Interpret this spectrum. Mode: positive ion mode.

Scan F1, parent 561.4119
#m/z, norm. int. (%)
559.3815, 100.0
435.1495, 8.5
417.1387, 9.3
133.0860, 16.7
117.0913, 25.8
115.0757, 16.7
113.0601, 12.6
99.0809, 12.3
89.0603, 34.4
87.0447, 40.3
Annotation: Low-mass fragments fit 117.0913 C6H13O2+, 115.0757 C6H11O2+, 113.0601 C6H9O2+, 99.0809 C6H11O+, 89.0603 C4H9O2+, 87.0447 C4H7O2+. Retention time: 30.9 min.

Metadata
Organism or sample type: Theonella swinhoei
Mass spectrometer: Q Exactive
Preparation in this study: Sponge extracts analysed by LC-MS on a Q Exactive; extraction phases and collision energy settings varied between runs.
Project: Theonella swinhoei (white chemotype)
